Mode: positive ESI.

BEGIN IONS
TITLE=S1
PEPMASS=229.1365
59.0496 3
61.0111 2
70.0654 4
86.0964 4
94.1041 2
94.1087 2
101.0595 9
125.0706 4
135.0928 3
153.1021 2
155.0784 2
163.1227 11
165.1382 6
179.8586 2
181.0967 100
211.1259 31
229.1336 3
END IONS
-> Precursor loses H2O to 211.1259. Fragments with one fitting formula: 165.1382 C10H17N2+. No formula scored well. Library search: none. Retention 430 s.

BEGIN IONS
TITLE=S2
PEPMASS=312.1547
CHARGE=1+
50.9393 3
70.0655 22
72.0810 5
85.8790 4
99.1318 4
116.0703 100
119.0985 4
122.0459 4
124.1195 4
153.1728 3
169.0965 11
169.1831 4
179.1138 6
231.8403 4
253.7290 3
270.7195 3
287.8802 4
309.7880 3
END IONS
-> Fragments with one fitting formula: 169.0965 C8H13N2O2+, 116.0703 C5H10NO2+. Candidate ion formulas, none certain: C14H22N3O5+ (score 0.10, explains 33%). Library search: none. Retention 432 s.

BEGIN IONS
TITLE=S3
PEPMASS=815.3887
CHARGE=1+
75.9964 10
76.9745 6
85.8788 7
124.0847 6 C4H11N3Na+
131.1154 6
145.8450 7
148.9354 6
160.9843 7
169.1944 7 C12H25+
179.0742 9
179.1263 10 C7H16N4Na+
179.1354 6
204.0445 6
264.8003 8
304.0473 15
306.1048 24 C12H17N3NaO5+
396.1551 7
415.1716 7
419.1891 100
640.4282 11
673.3250 7 C29H46N8NaO9+
714.8653 8
716.0986 10
716.3093 35 C32H47N5NaO12+ (loss of C4H9N3)
716.4327 31
716.5076 36
716.5843 18
716.6570 7
747.6404 7
END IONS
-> C36H56N8NaO12+; most likely C18H28N4O6 as [2M+Na]+. No structure assigned. Likely class: Polypeptides. Another ion of the same compound would help confirm this. Confidence 0.85. Retention 435 s.

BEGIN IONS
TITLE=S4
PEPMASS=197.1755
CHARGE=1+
70.0655 100 C4H8N+
72.0811 11 C4H10N+
98.0601 2
112.0867 42 C5H10N3+ (loss of C5H11N)
169.1332 4
END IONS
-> C10H21N4+; most likely C10H20N4 as [M+H]+. No structure assigned. Confidence 0.71. Retention 435 s.

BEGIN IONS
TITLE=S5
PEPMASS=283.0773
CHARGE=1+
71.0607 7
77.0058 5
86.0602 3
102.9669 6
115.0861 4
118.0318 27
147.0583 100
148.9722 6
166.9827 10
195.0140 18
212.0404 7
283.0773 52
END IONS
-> Candidate ion formulas, none certain: C9H19N2O4S2+ (score 0.66, explains 93%). Top candidate: [M+H]+ of C9H18N2O4S2. Assuming C9H19N2O4S2+: fragment formulas: 212.0404 C6H14NO3S2+, 195.0140 C6H11O3S2+, 166.9827 C4H7O3S2+, 148.9722 C4H5O2S2+, 147.0583 C5H11N2OS+, 118.0318 C4H8NOS+, 115.0861 C5H11N2O+, 102.9669 C3H3S2+, 77.0058 C2H5OS+, 71.0607 C3H7N2+. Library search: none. Retention 436 s.

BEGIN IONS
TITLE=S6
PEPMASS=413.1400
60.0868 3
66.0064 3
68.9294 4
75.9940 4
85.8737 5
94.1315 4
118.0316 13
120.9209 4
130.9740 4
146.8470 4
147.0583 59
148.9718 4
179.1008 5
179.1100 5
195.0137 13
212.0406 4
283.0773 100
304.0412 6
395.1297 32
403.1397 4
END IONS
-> Precursor loses H2O to 395.1297. Candidate ion formulas, none certain: C15H29N2O7S2+ (score 0.11, explains 64%). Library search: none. Retention 436 s.

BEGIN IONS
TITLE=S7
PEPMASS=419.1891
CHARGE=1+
75.9958 7
94.1201 4
106.1438 5
159.1415 5
167.1020 5 C5H15N2O4+
168.0189 4
178.8389 5
179.1187 5
224.2711 13
304.0378 9
306.1051 71 C12H17N3NaO5+
419.1891 100 C18H28N4NaO6+ (precursor)
END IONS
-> C18H28N4NaO6+; most likely C18H28N4O6 as [M+Na]+. No structure assigned. Another ion of the same compound would help confirm this. Confidence 0.85. Retention 436 s.

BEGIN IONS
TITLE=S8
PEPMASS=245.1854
66.0742 3
70.0655 6 C4H8N+
72.0812 14 C4H10N+
85.8655 4
86.0965 100 C5H12N+
89.8664 3
124.0676 3
132.1017 16 C6H14NO2+
179.0962 3
179.1104 3
179.1189 5
199.1802 4
227.1170 6
234.0899 3
245.1852 4 C12H25N2O3+ (precursor)
END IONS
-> [M+H]+ of C12H24N2O3; a weak lead is Leucylleucine, CC(C)CC(N)C(=O)NC(CC(C)C)C(=O)O or something close to it. Likely class: Carboxylic acids and derivatives. Confidence 0.51. Retention 438 s.
Chance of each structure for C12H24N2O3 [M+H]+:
Leucylleucine, CC(C)CC(N)C(=O)NC(CC(C)C)C(=O)O, p=51%
H-Leu-Ile-OH, CCC(C)C(NC(=O)C(N)CC(C)C)C(=O)O, p=7%
H-Ile-Leu-OH, CCC(C)C(N)C(=O)NC(CC(C)C)C(=O)O, p=4%
none of these, p=38%

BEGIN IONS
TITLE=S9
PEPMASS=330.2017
60.0448 3
69.0703 4
70.0654 3
72.0448 4
72.0811 37 C4H10N+
75.9944 4
84.0808 4 C5H10N+
85.8654 5
86.0965 53 C5H12N+
86.9504 3
100.1119 5 C6H14N+
116.0516 3
118.0859 10 C5H12NO2+
128.1067 100 C7H14NO+
129.1018 4
139.1226 12 C8H15N2+
149.1073 3
155.0914 3
157.1333 6 C8H17N2O+
164.0532 3
167.1175 9 C9H15N2O+
171.1125 6 C8H15N2O2+
175.1074 9 C7H15N2O3+
179.0781 6
179.1153 5
185.1281 10 C9H17N2O2+
185.1643 38 C10H21N2O+
195.1123 26 C10H15N2O2+
198.0811 3
213.1229 27 C10H17N2O3+
213.1591 28 C11H21N2O2+
217.1179 20 C9H17N2O4+
231.1699 8 C11H23N2O3+ (loss of C4H5NO2)
284.1961 3
304.0558 4
330.2011 14 C15H28N3O5+ (precursor)
END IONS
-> C15H28N3O5+; most likely C15H27N3O5 as [M+H]+. No structure assigned. Likely class: Carboxylic acids and derivatives. Confidence 0.83. Retention 438 s.

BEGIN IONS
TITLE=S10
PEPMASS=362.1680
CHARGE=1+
61.0693 4
72.0810 10 C4H10N+
85.8632 5
86.0965 9 C5H12N+
146.8308 4
150.0578 5
155.0869 4
179.0694 5 C10H11O3+
179.1116 6
179.1209 7
213.1592 5 C11H21N2O2+
225.2351 12
231.0735 9 C10H12N2NaO3+
249.0836 34 C10H14N2NaO4+
304.0385 5
304.0551 6
362.1674 100 C16H25N3NaO5+ (precursor)
END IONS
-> C16H25N3NaO5+; most likely C16H25N3O5 as [M+Na]+. No structure assigned. Another ion of the same compound would help confirm this. Confidence 0.73. Retention 439 s.

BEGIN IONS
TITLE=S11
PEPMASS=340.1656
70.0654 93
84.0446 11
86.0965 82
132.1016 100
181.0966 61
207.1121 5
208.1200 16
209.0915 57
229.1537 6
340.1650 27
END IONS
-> Fragments with one fitting formula: 132.1016 C6H14NO2+, 86.0965 C5H12N+, 84.0446 C4H6NO+, 70.0654 C4H8N+. Candidate ion formulas, none certain: C19H22N3O3+ (score 0.28, explains 86%); C17H27NO4P+ (score 0.10, explains 54%). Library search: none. Retention 439 s.

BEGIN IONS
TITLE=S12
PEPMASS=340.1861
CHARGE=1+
69.0703 3
70.0654 87 C4H8N+
84.0445 9 C4H6NO+
86.0965 87 C5H12N+
124.0423 2
132.1016 100 C6H14NO2+
179.0892 3
179.1185 2
181.0967 58 C9H13N2O2+
207.1125 4
208.1204 16 C11H16N2O2+•
209.0915 62 C10H13N2O3+
224.2703 5
229.1543 4 C11H21N2O3+
304.0491 4
340.1852 3 C16H26N3O5+ (precursor)
END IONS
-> [M+H]+ of C16H25N3O5; a weak lead is CCC(C)C(NC(=O)C1CCC(=O)N1)C(=O)N1CCCC1C(=O)O or something close to it. Confidence 0.50. Retention 439 s.
Chance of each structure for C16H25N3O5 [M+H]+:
CCC(C)C(NC(=O)C1CCC(=O)N1)C(=O)N1CCCC1C(=O)O, p=6%
CC(C)CC(NC(=O)C1CCCN1C(=O)C1CCC(=O)N1)C(=O)O (in silico), p=3%
CCC(C)C(NC(=O)C1CCCN1C(=O)C1CCC(=O)N1)C(=O)O (in silico), p=3%
none of these, p=88%

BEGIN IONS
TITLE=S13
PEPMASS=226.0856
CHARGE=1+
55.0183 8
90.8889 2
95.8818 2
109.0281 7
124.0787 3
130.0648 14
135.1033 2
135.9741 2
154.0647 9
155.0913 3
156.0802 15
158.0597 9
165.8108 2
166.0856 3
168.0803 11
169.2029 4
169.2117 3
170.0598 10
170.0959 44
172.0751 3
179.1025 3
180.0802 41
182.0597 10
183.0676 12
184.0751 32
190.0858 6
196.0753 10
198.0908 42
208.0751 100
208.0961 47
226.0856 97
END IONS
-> Precursor loses H2O to 208.0751, CO to 198.0908, C2H2O to 184.0751, CH2O2 to 180.0802. Fragments with one fitting formula: 170.0959 C12H12N+, 156.0802 C11H10N+, 130.0648 C9H8N+. No formula scored well. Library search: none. Retention 442 s.

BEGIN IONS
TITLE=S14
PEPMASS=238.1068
51.9395 3
55.0592 3
57.0842 2
73.0287 5 C3H5O2+
82.0131 3
90.8842 3
94.0803 4
120.0805 100 C8H10N+
166.0860 32 C9H12NO2+ (loss of C3H4O2)
184.2133 4
192.1014 21 C11H14NO2+ (loss of CH2O2)
END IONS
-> [M+H]+ of C12H15NO4; best candidate, uncertain: N-lactoyl-phenylalanine, CC(O)C(=O)NC(Cc1ccccc1)C(=O)O. Confidence 0.58. Retention 444 s.
Chance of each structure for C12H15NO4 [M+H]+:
N-lactoyl-phenylalanine, CC(O)C(=O)NC(Cc1ccccc1)C(=O)O, p=58%
3-hydroxypropionyl phenylalanine, O=C(CCO)NC(Cc1ccccc1)C(=O)O, p=7%
none of these, p=35%

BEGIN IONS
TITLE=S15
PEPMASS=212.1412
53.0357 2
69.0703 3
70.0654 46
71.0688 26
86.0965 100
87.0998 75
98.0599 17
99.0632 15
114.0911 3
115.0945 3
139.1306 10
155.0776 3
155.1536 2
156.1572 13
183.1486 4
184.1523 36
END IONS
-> Fragments with one fitting formula: 98.0599 C5H8NO+, 86.0965 C5H12N+, 70.0654 C4H8N+. No formula scored well. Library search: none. Retention 445 s.

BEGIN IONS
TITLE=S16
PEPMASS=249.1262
59.0495 21 C3H7O+
72.0811 18 C4H10N+
75.9946 7
78.0373 7 C2H8NS+
83.0492 34 C5H7O+
102.0370 18 C4H8NS+
124.0954 7
131.0635 14 C5H11N2S+
132.0474 11 C5H10NOS+
149.0740 100 C5H13N2OS+
150.0577 7 C5H12NO2S+ (loss of C5H9NO)
154.0858 92 C8H12NO2+ (loss of C2H9NOS)
164.1174 8
175.0533 37 C6H11N2O2S+ (loss of C4H10O)
179.0820 8
179.1178 11 C10H15N2O+ (loss of H6O2S)
179.8701 7
223.1745 7
231.1156 61 C10H19N2O2S+ (loss of H2O)
249.1261 34 C10H21N2O3S+ (precursor)
END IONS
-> Ion formula probably C10H21N2O3S+. Confidence 0.60. Retention 446 s.

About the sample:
Study design: Untargeted comparative metabolomics of C. elegans wild type and hacl-1 alpha-oxidation mutants, including citronellic acid supplementation and cyclopropane-lipid-deficient bacterial diet. These runs are pooled samples used for MS/MS acquisition.
Run type: pooled QC
Method: positive ionization, MS/MS, C18 HPLC-HRMS
Study: Comparative metabolomics with Metaboseek reveals functions of peroxisomal alpha-oxidation in C. elegans
Keywords: metabolomics, C. elegans, alpha-oxidation, beta-oxidation, peroxisome, comparative
